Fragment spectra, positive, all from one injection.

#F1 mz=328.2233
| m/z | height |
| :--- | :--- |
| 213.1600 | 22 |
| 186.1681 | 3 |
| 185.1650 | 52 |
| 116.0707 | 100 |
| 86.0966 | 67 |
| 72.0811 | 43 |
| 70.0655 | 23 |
Tentatively Leu-Val-Pro, CC(C)CC(N)C(=O)NC(C(=O)N1CCCC1C(=O)O)C(C)C or a related isomer (C16H29N3O4, [M+H]+). Estimated probability 0.52. It comes off at 1.6 min.
Assigned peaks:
70.0655: C4H8N+
72.0811: C4H10N+
86.0966: C5H12N+
116.0707: C5H10NO2+
185.1650: C10H21N2O+ (C6H9NO3 lost)
213.1600: C11H21N2O2+ (C5H9NO2 lost)
Candidates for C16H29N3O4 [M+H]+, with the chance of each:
10% Ile-Val-Pro, CCC(C)C(N)C(=O)NC(C(=O)N1CCCC1C(=O)O)C(C)C
8% Val-Ile-Pro, CCC(C)C(NC(=O)C(N)C(C)C)C(=O)N1CCCC1C(=O)O
6% Leu-Val-Pro, CC(C)CC(N)C(=O)NC(C(=O)N1CCCC1C(=O)O)C(C)C
4% Val-Leu-Pro, CC(C)CC(NC(=O)C(N)C(C)C)C(=O)N1CCCC1C(=O)O
72% none of these

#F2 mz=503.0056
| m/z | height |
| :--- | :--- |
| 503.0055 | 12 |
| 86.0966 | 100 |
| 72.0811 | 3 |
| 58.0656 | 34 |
Fragments with one fitting formula: 86.0966 C5H12N+, 58.0656 C3H8N+. Tentative formulas, best first: C17H15N2O12S2+ (score 0.61, explains 94%). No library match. It comes off at 1.6 min.

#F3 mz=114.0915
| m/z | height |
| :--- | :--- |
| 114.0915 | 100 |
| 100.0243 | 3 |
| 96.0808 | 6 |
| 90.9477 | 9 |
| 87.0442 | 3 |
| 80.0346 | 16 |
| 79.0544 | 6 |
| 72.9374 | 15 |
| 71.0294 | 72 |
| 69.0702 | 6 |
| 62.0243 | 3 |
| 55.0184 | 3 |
Tentative composition C6H12NO+. Much of the strong signal is not assigned to this ion. It comes off at 1.6 min.

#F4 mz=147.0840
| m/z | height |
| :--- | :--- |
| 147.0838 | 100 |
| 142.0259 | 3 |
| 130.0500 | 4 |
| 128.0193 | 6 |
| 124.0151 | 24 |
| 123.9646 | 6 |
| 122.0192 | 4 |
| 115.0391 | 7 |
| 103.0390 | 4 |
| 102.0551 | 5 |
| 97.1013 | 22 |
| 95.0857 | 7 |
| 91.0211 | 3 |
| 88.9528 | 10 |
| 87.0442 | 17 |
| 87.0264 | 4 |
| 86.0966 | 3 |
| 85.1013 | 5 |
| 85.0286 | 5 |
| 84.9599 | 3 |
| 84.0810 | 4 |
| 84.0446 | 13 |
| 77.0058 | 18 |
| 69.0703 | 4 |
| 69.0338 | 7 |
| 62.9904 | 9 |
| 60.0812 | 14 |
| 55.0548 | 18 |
Precursor loses C4H8 to 91.0211. Fragments with one fitting formula: 97.1013 C7H13+, 86.0966 C5H12N+, 85.1013 C6H13+, 84.0810 C5H10N+, 69.0703 C5H9+, 55.0548 C4H7+. Formula: undetermined. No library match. It comes off at 1.7 min.

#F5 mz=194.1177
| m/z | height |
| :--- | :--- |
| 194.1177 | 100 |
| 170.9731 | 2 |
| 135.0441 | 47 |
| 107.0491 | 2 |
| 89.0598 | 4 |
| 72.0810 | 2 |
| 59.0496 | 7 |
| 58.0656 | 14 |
Likely formula C11H16NO2 ([M]+, ion C11H16NO2+). Estimated probability 0.86. It comes off at 1.7 min.
Assigned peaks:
58.0656: C3H8N+ (C8H8O2 lost)
59.0496: C3H7O+ (C8H9NO lost)
107.0491: C7H7O+ (C4H9NO lost)
135.0441: C8H7O2+ (C3H9N lost)
194.1177: precursor
Candidates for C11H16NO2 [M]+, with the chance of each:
57% (4-carboxyphenyl)methyl-trimethylazanium, C[N+](C)(C)Cc1ccc(C(=O)O)cc1
6% (3-carboxyphenyl)methyl-trimethylazanium, C[N+](C)(C)Cc1cccc(C(=O)O)c1
37% none of these

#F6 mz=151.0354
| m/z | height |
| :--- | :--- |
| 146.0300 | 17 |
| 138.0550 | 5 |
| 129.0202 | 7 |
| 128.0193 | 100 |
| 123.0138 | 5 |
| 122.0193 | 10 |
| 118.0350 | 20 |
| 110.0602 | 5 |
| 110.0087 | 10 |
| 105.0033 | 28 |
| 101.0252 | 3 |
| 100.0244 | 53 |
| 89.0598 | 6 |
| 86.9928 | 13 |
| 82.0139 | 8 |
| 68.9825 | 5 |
Likely magnesium adduct ion: MgC5H7N2O2+. Estimated probability 0.79. It comes off at 1.7 min.

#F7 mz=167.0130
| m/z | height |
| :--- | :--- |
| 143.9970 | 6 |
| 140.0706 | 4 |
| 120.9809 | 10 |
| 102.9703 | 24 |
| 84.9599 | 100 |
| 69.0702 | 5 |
Likely inorganic or metal-containing ion. Estimated probability 0.80. It comes off at 1.7 min.

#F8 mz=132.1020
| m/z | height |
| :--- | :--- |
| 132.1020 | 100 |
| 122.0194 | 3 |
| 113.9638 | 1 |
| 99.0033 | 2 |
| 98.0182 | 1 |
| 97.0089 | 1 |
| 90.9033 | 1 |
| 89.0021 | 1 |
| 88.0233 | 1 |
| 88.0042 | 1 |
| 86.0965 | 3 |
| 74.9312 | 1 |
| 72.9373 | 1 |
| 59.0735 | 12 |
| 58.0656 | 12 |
Likely formula C6H13NO2 ([M+H]+, ion C6H14NO2+). A better scan would help confirm this. Estimated probability 0.84. It comes off at 2.1 min.
Assigned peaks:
58.0656: C3H8N+ (C3H6O2 lost)
86.0965: C5H12N+ (CH2O2 lost)
132.1020: precursor
Candidates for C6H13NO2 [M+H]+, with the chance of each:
6% Leucine, CC(C)CC(N)C(=O)O
4% Isoleucine, CCC(C)C(N)C(=O)O
90% none of these

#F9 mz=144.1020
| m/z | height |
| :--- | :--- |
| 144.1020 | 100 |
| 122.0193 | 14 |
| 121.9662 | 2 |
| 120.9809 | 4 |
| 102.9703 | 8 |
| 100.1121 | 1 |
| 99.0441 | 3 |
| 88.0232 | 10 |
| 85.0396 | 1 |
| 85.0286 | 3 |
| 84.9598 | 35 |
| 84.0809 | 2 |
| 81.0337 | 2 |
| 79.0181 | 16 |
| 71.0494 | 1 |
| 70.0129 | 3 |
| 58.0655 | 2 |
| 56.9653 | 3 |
Tentative composition C7H14NO2+. It comes off at 2.1 min.

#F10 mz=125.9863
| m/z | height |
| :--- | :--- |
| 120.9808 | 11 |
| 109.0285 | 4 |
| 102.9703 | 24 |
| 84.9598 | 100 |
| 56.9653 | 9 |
Likely calcium adduct ion: CaC3H4NO2+. Estimated probability 0.65. It comes off at 2.1 min.

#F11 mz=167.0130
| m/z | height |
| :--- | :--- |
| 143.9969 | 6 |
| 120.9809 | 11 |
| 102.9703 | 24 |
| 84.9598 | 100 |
Likely inorganic or metal-containing ion. Estimated probability 0.80. It comes off at 2.1 min.

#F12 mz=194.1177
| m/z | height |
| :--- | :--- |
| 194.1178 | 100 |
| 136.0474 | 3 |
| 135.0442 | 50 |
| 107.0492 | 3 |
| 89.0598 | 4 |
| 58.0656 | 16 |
Likely formula C11H16NO2 ([M]+, ion C11H16NO2+). Estimated probability 0.88. It comes off at 2.1 min.
Assigned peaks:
58.0656: C3H8N+ (C8H8O2 lost)
107.0492: C7H7O+ (C4H9NO lost)
135.0442: C8H7O2+ (C3H9N lost)
194.1178: precursor
Candidates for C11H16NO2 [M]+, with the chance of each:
57% (4-carboxyphenyl)methyl-trimethylazanium, C[N+](C)(C)Cc1ccc(C(=O)O)cc1
6% (3-carboxyphenyl)methyl-trimethylazanium, C[N+](C)(C)Cc1cccc(C(=O)O)c1
37% none of these

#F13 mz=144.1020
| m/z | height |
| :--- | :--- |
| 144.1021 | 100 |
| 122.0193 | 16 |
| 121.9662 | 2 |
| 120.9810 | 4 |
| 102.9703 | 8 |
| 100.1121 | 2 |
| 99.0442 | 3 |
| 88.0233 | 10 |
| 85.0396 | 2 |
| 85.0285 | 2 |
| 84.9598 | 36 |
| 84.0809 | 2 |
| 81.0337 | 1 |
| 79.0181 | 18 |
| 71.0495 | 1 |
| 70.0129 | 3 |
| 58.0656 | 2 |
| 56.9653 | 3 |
Tentative composition C7H14NO2+. It comes off at 2.3 min.

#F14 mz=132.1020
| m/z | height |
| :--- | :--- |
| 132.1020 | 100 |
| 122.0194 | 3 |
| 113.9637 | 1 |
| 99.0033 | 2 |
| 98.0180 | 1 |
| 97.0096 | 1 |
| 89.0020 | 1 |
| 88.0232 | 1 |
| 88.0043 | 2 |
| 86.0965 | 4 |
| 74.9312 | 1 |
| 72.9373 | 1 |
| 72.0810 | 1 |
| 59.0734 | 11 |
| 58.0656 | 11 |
Likely formula C6H13NO2 ([M+H]+, ion C6H14NO2+). A better scan would help confirm this. Estimated probability 0.84. It comes off at 2.3 min.
Assigned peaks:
58.0656: C3H8N+ (C3H6O2 lost)
72.0810: C4H10N+ (C2H4O2 lost)
86.0965: C5H12N+ (CH2O2 lost)
132.1020: precursor
Candidates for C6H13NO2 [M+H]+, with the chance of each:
6% Leucine, CC(C)CC(N)C(=O)O
4% Isoleucine, CCC(C)C(N)C(=O)O
90% none of these

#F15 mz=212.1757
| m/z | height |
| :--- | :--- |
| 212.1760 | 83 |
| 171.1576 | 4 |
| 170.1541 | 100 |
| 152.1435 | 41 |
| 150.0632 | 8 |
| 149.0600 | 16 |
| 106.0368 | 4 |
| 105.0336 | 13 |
Likely formula C11H21N3O ([M+H]+, ion C11H22N3O+). Estimated probability 0.79. It comes off at 2.5 min.
Assigned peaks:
105.0336: C7H5O+ (C4H17N3 lost)
152.1435: C10H18N+ (CH4N2O lost)
170.1541: C10H20NO+ (CH2N2 lost)
212.1760: precursor

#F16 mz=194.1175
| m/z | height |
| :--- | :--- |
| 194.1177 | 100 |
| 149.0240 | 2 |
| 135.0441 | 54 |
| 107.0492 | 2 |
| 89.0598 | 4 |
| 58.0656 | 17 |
Likely formula C11H16NO2 ([M]+, ion C11H16NO2+). Estimated probability 0.87. It comes off at 2.5 min.
Assigned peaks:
58.0656: C3H8N+ (C8H8O2 lost)
135.0441: C8H7O2+ (C3H9N lost)
194.1177: precursor
Candidates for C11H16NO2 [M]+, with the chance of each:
57% (4-carboxyphenyl)methyl-trimethylazanium, C[N+](C)(C)Cc1ccc(C(=O)O)cc1
6% (3-carboxyphenyl)methyl-trimethylazanium, C[N+](C)(C)Cc1cccc(C(=O)O)c1
37% none of these

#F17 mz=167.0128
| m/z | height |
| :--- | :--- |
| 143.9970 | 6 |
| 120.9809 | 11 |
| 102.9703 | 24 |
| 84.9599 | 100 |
Likely inorganic or metal-containing ion. Estimated probability 0.80. It comes off at 2.5 min.

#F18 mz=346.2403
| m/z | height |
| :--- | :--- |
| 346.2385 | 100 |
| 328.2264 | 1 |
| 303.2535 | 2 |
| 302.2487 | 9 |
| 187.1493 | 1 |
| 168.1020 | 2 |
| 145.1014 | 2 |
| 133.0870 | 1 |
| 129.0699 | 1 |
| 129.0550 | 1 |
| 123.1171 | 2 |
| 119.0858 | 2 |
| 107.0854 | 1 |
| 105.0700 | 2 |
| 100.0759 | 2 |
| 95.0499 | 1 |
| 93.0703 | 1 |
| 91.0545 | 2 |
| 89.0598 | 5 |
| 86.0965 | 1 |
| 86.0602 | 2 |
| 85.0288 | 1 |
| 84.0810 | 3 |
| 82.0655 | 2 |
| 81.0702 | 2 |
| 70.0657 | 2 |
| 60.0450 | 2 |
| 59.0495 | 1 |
Fragments with one fitting formula: 145.1014 C11H13+, 129.0699 C10H9+, 129.0550 C6H9O3+, 123.1171 C9H15+, 119.0858 C9H11+, 107.0854 C8H11+, 105.0700 C8H9+, 100.0759 C5H10NO+, 95.0499 C6H7O+, 93.0703 C7H9+, 91.0545 C7H7+, 89.0598 C4H9O2+, 86.0965 C5H12N+, 86.0602 C4H8NO+, 85.0288 C4H5O2+, 84.0810 C5H10N+, 82.0655 C5H8N+, 81.0702 C6H9+, 70.0657 C4H8N+, 60.0450 C2H6NO+, 59.0495 C3H7O+. Formula: undetermined. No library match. It comes off at 2.6 min.

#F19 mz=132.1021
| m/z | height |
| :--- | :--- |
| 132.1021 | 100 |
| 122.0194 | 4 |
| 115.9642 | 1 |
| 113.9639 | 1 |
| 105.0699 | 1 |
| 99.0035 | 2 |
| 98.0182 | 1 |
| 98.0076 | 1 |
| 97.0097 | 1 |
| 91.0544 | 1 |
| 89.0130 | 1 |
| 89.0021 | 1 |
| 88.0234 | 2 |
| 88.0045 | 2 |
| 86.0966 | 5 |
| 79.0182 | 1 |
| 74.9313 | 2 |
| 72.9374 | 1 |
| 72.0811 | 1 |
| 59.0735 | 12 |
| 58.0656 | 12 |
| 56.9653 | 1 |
Tentatively Leucine, CC(C)CC(N)C(=O)O or a related isomer (C6H13NO2, [M+H]+). A better scan would help confirm this. Estimated probability 0.62. It comes off at 2.7 min.
Assigned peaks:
58.0656: C3H8N+ (C3H6O2 lost)
72.0811: C4H10N+ (C2H4O2 lost)
86.0966: C5H12N+ (CH2O2 lost)
132.1021: precursor
Candidates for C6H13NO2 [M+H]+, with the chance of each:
62% Leucine, CC(C)CC(N)C(=O)O
7% Isoleucine, CCC(C)C(N)C(=O)O
31% none of these

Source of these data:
Source given for the study: environmental samples
MS platform: Q Exactive
Preparation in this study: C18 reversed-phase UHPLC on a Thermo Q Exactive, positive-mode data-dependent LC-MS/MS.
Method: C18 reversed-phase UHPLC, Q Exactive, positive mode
Study: EMP 500 Metabolomics
